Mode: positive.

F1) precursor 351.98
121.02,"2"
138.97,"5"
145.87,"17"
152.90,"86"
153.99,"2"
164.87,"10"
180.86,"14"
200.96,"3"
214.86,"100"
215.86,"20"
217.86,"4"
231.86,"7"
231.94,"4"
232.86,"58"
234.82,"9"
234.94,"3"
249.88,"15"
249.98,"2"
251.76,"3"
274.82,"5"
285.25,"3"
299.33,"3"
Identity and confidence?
Reads as inorganic or metal-containing ion. Elutes at 39.8 min.

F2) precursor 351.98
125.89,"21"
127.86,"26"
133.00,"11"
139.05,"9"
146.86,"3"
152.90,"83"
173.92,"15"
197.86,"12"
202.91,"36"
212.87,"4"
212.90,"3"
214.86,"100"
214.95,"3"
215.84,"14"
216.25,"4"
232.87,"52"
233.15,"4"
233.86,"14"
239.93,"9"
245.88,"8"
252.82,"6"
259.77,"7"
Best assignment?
Reads as inorganic or metal-containing ion. Elutes at 39.0 min.

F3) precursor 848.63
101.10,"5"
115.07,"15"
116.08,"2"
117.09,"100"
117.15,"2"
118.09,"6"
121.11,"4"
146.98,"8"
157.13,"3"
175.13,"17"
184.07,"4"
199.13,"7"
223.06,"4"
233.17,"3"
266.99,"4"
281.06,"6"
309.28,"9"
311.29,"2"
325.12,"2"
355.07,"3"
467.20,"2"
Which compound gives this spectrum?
Best ion formula, uncertain: C42H90NO15+. Elutes at 35.4 min.
Candidates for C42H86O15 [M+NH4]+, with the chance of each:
CC(O)COC(C)COC(C)COC(C)COC(C)COC(C)COC(C)COC(C)COC(C)COC(C)COC(C)COC(C)COC(C)COC(C)CO 15%
not listed 85%

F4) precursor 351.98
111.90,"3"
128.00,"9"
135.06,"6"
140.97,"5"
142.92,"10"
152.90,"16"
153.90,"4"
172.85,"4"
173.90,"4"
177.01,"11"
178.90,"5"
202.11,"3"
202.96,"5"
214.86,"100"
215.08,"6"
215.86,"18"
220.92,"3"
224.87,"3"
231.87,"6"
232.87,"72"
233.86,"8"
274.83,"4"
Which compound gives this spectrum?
Reads as inorganic or metal-containing ion. Elutes at 39.3 min.

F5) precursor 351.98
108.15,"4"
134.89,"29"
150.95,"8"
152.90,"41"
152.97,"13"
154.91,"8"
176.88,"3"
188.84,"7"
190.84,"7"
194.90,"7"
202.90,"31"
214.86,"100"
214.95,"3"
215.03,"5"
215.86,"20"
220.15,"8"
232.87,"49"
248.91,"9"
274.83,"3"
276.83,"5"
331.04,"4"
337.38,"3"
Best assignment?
Reads as inorganic or metal-containing ion. Elutes at 39.4 min.

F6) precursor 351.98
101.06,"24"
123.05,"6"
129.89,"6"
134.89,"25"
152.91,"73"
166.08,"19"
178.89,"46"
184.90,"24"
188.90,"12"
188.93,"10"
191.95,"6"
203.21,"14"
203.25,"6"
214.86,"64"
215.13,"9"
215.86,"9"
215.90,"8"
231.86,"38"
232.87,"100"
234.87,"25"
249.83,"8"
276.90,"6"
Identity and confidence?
Reads as inorganic or metal-containing ion. Elutes at 39.4 min.

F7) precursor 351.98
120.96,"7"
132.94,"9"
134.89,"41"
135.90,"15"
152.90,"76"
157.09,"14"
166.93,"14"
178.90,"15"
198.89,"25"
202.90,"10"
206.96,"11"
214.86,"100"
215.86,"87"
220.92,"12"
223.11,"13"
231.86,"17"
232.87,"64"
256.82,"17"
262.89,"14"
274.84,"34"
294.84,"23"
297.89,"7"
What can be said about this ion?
Reads as inorganic or metal-containing ion. Elutes at 38.9 min.

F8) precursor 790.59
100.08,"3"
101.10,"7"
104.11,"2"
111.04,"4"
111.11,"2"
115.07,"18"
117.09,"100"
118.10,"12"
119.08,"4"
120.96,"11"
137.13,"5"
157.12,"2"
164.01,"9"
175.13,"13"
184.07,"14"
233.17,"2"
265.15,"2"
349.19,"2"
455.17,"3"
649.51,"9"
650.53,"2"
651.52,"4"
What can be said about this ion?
Best ion formula, uncertain: C39H84NO14+. This scan alone may not settle the call. Elutes at 35.1 min.
Candidates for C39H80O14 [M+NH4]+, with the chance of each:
CC(O)COC(C)COC(C)COC(C)COC(C)COC(C)COC(C)COC(C)COC(C)COC(C)COC(C)COC(C)COC(C)CO 27%
not listed 73%

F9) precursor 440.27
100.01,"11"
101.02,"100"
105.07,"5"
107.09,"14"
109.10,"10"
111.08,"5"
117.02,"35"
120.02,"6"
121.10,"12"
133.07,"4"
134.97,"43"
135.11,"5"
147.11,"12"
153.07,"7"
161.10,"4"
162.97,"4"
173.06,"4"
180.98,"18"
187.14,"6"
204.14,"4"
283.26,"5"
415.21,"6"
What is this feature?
Best ion formula, uncertain: C20H42NO7S+. Elutes at 34.9 min.

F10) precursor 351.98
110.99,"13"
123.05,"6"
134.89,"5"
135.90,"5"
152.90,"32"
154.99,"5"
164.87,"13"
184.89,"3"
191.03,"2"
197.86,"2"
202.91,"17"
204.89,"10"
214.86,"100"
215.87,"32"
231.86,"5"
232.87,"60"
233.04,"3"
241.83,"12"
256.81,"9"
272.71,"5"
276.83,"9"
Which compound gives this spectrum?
Reads as inorganic or metal-containing ion. Elutes at 39.5 min.

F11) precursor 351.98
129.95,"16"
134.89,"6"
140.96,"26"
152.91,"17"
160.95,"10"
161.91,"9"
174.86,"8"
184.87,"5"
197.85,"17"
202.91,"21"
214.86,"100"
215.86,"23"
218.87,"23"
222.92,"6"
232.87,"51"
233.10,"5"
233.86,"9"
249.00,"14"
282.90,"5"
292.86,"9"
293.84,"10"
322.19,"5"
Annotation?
Reads as inorganic or metal-containing ion. Elutes at 39.2 min.

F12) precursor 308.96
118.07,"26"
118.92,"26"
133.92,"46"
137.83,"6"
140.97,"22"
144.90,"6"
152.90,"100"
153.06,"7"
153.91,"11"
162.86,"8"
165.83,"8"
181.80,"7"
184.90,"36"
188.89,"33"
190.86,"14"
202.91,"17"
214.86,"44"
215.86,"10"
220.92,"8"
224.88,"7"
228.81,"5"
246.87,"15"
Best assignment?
Reads as inorganic or metal-containing ion. Elutes at 39.1 min.

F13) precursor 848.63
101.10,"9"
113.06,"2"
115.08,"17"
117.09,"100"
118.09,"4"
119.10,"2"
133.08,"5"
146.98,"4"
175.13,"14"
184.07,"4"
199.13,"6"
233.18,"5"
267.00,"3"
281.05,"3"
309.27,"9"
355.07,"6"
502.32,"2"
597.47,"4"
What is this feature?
Likely CC(O)COC(C)COC(C)COC(C)COC(C)COC(C)COC(C)COC(C)COC(C)COC(C)COC(C)COC(C)COC(C)COC(C)CO (C42H86O15, [M+NH4]+). Elutes at 35.3 min.
Candidates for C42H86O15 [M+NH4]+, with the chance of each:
CC(O)COC(C)COC(C)COC(C)COC(C)COC(C)COC(C)COC(C)COC(C)COC(C)COC(C)COC(C)COC(C)COC(C)CO 73%
not listed 27%

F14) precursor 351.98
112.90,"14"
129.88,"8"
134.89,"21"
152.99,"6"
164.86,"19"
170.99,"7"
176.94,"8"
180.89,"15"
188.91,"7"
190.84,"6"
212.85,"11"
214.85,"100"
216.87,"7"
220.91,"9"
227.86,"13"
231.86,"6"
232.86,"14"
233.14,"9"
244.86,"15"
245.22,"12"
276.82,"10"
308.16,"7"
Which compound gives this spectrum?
Reads as inorganic or metal-containing ion. Elutes at 38.8 min.

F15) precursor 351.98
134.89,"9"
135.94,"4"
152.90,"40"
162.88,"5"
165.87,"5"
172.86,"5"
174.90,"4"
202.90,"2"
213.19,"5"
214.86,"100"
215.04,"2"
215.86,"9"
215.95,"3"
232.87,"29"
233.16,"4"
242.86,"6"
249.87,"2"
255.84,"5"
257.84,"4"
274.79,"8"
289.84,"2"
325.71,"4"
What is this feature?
Reads as inorganic or metal-containing ion. Elutes at 39.8 min.

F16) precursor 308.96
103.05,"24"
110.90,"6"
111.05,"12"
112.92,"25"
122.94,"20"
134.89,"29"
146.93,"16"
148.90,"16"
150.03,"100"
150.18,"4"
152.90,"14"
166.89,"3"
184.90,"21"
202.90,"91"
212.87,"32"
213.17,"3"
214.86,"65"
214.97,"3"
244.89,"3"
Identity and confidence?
Reads as inorganic or metal-containing ion. Elutes at 39.8 min.

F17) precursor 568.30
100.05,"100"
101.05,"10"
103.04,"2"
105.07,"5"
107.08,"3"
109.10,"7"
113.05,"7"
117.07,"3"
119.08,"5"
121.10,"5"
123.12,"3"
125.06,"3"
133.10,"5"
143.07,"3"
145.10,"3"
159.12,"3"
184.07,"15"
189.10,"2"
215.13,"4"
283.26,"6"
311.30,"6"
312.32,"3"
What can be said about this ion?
Best ion formula, uncertain: C25H46NO13+. This spectrum alone may not be enough to confirm it. Elutes at 36.1 min.

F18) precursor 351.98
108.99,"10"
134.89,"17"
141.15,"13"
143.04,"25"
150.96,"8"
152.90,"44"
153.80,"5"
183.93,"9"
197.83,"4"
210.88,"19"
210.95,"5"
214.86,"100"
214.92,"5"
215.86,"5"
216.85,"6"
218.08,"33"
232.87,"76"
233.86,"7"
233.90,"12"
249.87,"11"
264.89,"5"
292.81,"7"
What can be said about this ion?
Reads as inorganic or metal-containing ion. Elutes at 39.6 min.

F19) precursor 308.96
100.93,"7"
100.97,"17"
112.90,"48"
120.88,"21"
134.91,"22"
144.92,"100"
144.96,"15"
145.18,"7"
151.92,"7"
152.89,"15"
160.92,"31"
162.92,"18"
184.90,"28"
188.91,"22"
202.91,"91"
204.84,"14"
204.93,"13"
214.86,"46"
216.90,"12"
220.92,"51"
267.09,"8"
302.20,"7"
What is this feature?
Reads as inorganic or metal-containing ion. Elutes at 39.1 min.

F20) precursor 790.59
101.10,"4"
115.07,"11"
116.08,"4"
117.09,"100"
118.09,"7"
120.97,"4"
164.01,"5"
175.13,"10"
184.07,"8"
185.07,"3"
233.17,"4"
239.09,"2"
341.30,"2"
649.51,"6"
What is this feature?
Likely CC(O)COC(C)COC(C)COC(C)COC(C)COC(C)COC(C)COC(C)COC(C)COC(C)COC(C)COC(C)COC(C)CO (C39H80O14, [M+NH4]+). Elutes at 35.1 min.
Candidates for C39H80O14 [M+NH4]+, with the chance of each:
CC(O)COC(C)COC(C)COC(C)COC(C)COC(C)COC(C)COC(C)COC(C)COC(C)COC(C)COC(C)COC(C)CO 71%
not listed 29%

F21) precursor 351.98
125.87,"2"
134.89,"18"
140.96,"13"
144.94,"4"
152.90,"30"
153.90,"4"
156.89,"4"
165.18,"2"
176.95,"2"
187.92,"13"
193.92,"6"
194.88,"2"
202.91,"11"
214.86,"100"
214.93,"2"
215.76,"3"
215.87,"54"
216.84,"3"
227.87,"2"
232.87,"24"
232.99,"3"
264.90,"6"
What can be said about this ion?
Reads as inorganic or metal-containing ion. Elutes at 39.6 min.

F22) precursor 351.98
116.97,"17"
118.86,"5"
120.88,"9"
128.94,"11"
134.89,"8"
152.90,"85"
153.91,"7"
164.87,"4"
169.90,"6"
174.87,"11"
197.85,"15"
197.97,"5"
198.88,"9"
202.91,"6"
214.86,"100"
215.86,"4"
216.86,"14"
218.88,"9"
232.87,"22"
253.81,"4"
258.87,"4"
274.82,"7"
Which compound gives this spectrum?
Reads as inorganic or metal-containing ion. Elutes at 39.2 min.

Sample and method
Instrument: 6530 QTOF
Run type: blank
Project: sildenafil human invitro metabolites as time
